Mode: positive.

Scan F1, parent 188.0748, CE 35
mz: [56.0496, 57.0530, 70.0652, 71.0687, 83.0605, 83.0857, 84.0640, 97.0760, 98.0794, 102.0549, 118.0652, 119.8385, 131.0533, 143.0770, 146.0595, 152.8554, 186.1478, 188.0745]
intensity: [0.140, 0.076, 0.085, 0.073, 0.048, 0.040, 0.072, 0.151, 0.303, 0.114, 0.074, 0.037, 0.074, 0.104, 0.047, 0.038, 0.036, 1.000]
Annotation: Composition C7H11N2O4+; not identified further. What was isolated is the M+1 isotope of that ion. It comes off at 8.1 min.

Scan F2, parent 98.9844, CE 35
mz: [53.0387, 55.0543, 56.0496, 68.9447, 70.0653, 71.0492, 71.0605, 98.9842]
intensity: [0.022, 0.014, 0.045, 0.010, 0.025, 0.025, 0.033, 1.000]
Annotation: Not annotated. It comes off at 8.2 min.

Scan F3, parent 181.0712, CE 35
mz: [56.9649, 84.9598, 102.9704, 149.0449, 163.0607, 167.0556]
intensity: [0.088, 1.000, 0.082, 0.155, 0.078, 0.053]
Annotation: Losses from the precursor: CH4O to 149.0449. Low-mass fragments fit 149.0449 C5H9O5+. It comes off at 8.2 min.

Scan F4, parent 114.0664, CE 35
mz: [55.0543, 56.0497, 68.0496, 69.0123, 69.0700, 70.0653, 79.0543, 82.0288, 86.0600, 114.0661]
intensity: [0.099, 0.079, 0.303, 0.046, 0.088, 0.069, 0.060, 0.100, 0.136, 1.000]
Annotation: Likely formula C4H7N3O ([M+H]+, ion C4H8N3O+). The spectrum may be mixed. It comes off at 8.2 min.

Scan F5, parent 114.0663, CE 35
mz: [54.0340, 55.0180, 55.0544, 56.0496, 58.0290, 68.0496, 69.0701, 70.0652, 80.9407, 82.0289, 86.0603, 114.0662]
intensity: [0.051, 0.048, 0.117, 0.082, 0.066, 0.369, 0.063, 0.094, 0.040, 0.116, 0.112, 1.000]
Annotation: Likely formula C4H7N3O ([M+H]+, ion C4H8N3O+). The spectrum may be mixed. It comes off at 8.1 min.

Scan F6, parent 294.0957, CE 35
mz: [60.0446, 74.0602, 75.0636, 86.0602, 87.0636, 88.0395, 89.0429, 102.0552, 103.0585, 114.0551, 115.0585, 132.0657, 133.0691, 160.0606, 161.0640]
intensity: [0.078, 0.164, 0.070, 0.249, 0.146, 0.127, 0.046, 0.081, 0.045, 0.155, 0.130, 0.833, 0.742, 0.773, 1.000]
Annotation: Low-mass fragments fit 160.0606 C6H10NO4+, 132.0657 C5H10NO3+, 114.0551 C5H8NO2+, 102.0552 C4H8NO2+, 88.0395 C3H6NO2+, 86.0602 C4H8NO+, 74.0602 C3H8NO+, 60.0446 C2H6NO+. The spectrum may be mixed. It comes off at 8.3 min.

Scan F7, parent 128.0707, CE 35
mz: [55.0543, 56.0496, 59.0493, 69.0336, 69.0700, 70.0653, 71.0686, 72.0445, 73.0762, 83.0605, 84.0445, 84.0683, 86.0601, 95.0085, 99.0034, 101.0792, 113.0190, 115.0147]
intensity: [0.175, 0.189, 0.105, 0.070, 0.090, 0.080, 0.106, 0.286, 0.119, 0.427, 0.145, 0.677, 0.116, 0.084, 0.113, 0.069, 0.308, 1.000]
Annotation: Ion formula probably C6H10NO2+. Some main peaks are unassigned, so the spectrum may be mixed. It comes off at 8.3 min.

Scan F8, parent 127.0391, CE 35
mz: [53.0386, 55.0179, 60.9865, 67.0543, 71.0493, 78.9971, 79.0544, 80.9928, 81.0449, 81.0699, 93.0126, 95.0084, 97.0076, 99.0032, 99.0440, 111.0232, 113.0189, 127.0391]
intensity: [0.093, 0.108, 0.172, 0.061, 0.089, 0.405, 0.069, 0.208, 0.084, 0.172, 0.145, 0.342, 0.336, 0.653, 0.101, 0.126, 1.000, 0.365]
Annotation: Ion formula probably C6H7O3+. Some main peaks are unassigned, so the spectrum may be mixed. The spectrum may be mixed. It comes off at 8.2 min.

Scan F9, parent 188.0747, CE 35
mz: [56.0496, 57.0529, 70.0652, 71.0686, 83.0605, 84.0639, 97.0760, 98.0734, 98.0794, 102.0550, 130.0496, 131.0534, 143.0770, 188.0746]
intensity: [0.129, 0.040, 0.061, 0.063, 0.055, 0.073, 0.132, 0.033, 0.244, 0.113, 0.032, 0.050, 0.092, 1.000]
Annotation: Composition C7H11N2O4+; not identified further. What was isolated is the M+1 isotope of that ion. It comes off at 8.2 min.

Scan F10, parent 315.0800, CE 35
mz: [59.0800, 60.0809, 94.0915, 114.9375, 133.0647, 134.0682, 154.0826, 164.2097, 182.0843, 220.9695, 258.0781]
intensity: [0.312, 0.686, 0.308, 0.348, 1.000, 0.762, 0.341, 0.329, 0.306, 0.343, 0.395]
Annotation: Composition C10H16N2NaO8+; not identified further. This scan alone may not settle the call. It comes off at 8.1 min.

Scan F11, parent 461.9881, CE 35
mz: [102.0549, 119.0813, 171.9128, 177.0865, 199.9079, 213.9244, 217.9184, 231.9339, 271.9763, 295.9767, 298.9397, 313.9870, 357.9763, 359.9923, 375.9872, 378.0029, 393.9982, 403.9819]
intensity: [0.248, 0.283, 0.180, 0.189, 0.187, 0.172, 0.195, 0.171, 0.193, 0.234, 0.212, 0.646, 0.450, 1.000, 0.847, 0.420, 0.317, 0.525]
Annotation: Reads as inorganic or metal-containing ion. Confidence 0.80. It comes off at 8.2 min.

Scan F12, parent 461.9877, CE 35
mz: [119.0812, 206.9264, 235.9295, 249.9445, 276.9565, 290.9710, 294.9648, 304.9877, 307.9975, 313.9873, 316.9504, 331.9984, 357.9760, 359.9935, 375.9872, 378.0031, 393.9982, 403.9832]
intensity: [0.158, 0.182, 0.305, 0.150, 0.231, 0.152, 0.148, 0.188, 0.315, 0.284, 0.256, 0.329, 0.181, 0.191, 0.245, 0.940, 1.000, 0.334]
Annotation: Reads as inorganic or metal-containing ion. Confidence 0.80. It comes off at 8.1 min.

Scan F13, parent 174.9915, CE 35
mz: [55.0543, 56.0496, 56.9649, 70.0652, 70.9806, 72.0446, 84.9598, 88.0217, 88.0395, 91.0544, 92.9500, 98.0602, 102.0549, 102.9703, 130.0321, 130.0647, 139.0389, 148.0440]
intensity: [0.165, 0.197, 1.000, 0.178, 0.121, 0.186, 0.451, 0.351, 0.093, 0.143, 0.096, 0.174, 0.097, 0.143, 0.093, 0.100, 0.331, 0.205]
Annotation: Probably not a sample metabolite as such: calcium adduct ion, CaC4H7O5+. Confidence 0.53. The spectrum may be mixed. It comes off at 8.2 min.

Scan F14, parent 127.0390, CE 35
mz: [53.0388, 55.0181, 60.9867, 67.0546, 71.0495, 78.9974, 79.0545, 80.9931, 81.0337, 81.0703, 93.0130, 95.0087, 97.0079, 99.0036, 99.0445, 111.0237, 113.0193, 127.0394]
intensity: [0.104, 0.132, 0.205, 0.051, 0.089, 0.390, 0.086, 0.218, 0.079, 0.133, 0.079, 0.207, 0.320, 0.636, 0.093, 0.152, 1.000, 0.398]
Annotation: Ion formula probably C6H7O3+. Some main peaks are unassigned, so the spectrum may be mixed. The spectrum may be mixed. It comes off at 8.1 min.

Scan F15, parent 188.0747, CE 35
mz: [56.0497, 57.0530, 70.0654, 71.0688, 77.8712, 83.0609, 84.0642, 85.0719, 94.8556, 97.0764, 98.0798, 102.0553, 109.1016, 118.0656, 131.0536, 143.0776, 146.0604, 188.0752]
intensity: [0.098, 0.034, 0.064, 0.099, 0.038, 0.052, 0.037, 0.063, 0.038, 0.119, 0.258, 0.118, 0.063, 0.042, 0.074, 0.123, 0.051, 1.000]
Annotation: Composition C7H11N2O4+; not identified further. What was isolated is the M+1 isotope of that ion. It comes off at 8.2 min.

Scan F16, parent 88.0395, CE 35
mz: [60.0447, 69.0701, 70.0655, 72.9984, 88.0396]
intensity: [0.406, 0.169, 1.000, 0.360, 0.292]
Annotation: Likely formula C3H5NO2 ([M+H]+, ion C3H6NO2+). The spectrum may be mixed. It comes off at 8.2 min.

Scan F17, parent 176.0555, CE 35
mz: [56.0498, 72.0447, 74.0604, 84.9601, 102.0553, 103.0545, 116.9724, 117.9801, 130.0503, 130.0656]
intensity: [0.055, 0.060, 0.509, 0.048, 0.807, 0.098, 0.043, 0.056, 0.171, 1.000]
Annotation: Likely formula C6H9NO5 ([M+H]+, ion C6H10NO5+). Confidence 0.90. The spectrum may be mixed. It comes off at 8.1 min.
Fragment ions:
- 56.0498 C3H6N+
- 72.0447 C3H6NO+
- 74.0604 C3H8NO+
- 102.0553 C4H8NO2+ (C2H2O3 lost)
- 130.0503 C5H8NO3+ (CH2O2 lost)

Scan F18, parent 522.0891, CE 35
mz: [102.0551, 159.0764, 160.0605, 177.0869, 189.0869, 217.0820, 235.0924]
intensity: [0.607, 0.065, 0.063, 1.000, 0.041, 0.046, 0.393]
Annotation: Candidate ion formulas, none certain: C14H26N3O14P2+ 0.31. Low-mass fragments fit 160.0605 C6H10NO4+, 159.0764 C6H11N2O3+, 102.0551 C4H8NO2+. It comes off at 8.2 min.

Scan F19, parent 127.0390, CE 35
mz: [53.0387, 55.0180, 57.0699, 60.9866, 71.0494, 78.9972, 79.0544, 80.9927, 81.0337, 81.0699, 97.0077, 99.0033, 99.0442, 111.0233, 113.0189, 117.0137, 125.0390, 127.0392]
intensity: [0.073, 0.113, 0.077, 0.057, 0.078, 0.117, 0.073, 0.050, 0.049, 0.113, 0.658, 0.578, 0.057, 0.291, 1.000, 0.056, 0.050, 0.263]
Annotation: Ion formula probably C6H7O3+. Some main peaks are unassigned, so the spectrum may be mixed. The spectrum may be mixed. It comes off at 8.2 min.

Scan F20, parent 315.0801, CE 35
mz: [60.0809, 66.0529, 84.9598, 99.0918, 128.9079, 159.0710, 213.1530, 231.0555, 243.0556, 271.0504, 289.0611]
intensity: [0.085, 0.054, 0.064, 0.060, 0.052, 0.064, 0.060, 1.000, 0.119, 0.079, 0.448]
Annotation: Composition C10H16N2NaO8+; not identified further. This scan alone may not settle the call. Some main peaks are unassigned, so the spectrum may be mixed. It comes off at 8.2 min.

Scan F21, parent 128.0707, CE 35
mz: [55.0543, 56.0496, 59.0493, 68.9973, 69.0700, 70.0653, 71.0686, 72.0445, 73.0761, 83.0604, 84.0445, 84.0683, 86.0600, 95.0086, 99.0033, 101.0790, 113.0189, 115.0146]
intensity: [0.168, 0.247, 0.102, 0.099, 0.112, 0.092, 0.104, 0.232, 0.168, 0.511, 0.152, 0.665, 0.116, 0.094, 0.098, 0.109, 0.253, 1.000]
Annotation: Ion formula probably C6H10NO2+. Some main peaks are unassigned, so the spectrum may be mixed. It comes off at 8.1 min.

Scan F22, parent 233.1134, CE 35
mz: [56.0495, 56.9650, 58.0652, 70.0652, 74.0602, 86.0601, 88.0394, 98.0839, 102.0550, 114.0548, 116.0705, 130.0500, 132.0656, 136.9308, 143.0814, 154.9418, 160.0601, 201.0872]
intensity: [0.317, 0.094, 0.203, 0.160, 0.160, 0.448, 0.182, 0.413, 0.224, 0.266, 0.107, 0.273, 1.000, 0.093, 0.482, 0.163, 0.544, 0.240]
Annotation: Ion formula probably C9H17N2O5+. Confidence 0.78. It comes off at 8.1 min.
Fragment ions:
- 56.0495 C3H6N+
- 58.0652 C3H8N+
- 70.0652 C4H8N+
- 74.0602 C3H8NO+
- 86.0601 C4H8NO+
- 88.0394 C3H6NO2+
- 102.0550 C4H8NO2+
- 114.0548 C5H8NO2+
- 116.0705 C5H10NO2+
- 130.0500 C5H8NO3+
- 132.0656 C5H10NO3+
- 143.0814 C6H11N2O2+ (C3H6O3 lost)
- 160.0601 C6H10NO4+ (C3H7NO lost)
- 201.0872 C8H13N2O4+ (CH4O lost)

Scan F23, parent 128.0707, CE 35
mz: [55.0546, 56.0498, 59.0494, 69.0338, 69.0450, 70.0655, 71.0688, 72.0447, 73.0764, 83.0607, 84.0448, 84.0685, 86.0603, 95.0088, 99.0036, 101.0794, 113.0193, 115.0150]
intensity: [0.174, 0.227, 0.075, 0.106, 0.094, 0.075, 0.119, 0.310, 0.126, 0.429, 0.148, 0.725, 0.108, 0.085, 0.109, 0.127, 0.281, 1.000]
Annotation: Ion formula probably C6H10NO2+. Some main peaks are unassigned, so the spectrum may be mixed. It comes off at 8.2 min.

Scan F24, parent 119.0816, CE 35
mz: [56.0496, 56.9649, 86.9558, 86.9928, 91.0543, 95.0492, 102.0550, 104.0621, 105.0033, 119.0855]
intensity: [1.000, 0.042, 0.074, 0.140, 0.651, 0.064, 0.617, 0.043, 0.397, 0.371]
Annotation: Likely formula C4H10N2O2 ([M+H]+, ion C4H11N2O2+). Class: Carboxylic acids and derivatives. Confidence 0.80. The spectrum may be mixed. It comes off at 8.2 min.
Fragment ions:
- 56.0496 C3H6N+ (CH5NO2 lost)
- 102.0550 C4H8NO2+ (NH3 lost)
Candidates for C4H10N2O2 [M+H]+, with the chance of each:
- 2,4-Diaminobutyric acid, NCCC(N)C(=O)O: 47%
- N-(2-Aminoethyl)glycine, NCCNCC(=O)O: 15%
- 2,3-diaminobutanoic acid, CC(N)C(N)C(=O)O: 3%
- none of these: 35%

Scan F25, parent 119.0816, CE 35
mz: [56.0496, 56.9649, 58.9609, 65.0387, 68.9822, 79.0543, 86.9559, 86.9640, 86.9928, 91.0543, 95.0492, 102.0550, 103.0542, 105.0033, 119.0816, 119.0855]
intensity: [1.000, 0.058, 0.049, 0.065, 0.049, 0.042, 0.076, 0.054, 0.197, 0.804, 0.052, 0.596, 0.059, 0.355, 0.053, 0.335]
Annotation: Likely formula C4H10N2O2 ([M+H]+, ion C4H11N2O2+). Confidence 0.80. The spectrum may be mixed. It comes off at 8.2 min.
Fragment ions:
- 56.0496 C3H6N+ (CH5NO2 lost)
- 102.0550 C4H8NO2+ (NH3 lost)
- 119.0816 C4H11N2O2+ precursor
Candidates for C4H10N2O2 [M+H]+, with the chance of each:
- 2,4-Diaminobutyric acid, NCCC(N)C(=O)O: 47%
- N-(2-Aminoethyl)glycine, NCCNCC(=O)O: 15%
- 2,3-diaminobutanoic acid, CC(N)C(N)C(=O)O: 3%
- none of these: 35%

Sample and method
Acquired on: Thermo Orbitrap ID-X tribrid
Run type: pooled QC
This injection: material: Blood (plasma); chromatography: Reversed phase; Thermo Accucore C18 (100 2.1mm, 2.6um)
Title: Metabolomics of COVID patients
